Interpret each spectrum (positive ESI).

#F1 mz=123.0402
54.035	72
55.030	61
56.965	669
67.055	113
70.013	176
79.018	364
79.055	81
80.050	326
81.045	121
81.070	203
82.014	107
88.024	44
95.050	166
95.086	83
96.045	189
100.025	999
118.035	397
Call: Reads as magnesium adduct ion (MgC4H7N2O+). A better scan would help confirm this. Retention time: 5.7 min.

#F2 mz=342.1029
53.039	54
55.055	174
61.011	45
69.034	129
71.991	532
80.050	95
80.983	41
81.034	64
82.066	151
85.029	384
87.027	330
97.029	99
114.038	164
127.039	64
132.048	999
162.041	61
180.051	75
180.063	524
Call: [M+H]+ of C12H23NO6S2; best candidate, uncertain: 4-(methylthio)butyldesulfoglucosinolate, CSCCCCC(=NO)SC1OC(CO)C(O)C(O)C1O. Likely class: Organooxygen compounds. Retention time: 5.7 min.
Peak assignments: 132.048 C5H10NOS+; 127.039 C6H7O3+; 114.038 C5H8NS+; 97.029 C5H5O2+; 87.027 C4H7S+; 85.029 C4H5O2+; 82.066 C5H8N+; 81.034 C5H5O+; 80.983 CH5S2+; 80.050 C5H6N+; 71.991 C2H2NS+; 69.034 C4H5O+; 61.011 C2H5S+; 55.055 C4H7+; 53.039 C4H5+
Structure candidates for C12H23NO6S2 [M+H]+, most likely first: 4-(methylthio)butyldesulfoglucosinolate, CSCCCCC(=NO)SC1OC(CO)C(O)C(O)C1O 0.63; none of these 0.37

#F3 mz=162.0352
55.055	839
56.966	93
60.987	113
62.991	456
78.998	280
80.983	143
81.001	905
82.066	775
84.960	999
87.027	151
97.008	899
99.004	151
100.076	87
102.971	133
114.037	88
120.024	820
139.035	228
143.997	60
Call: No annotation. Retention time: 5.8 min.

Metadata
Sample origin: Arabidopsis thaliana
MS platform: Q Exactive
Study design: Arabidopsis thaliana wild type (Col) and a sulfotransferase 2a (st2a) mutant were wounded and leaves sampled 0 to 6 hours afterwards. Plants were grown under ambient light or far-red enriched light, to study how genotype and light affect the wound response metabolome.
Run details: genotype: sulfotransferase 2a mutant; material: leaves; extract: methanol-water (1:1); setting: ambient light; time: 1 h after wounding; treatment: wounding; method: C18 reverse phase, positive ESI, Q Exactive
Title: Athaliana WT mutant 0-6h positive mode
Repository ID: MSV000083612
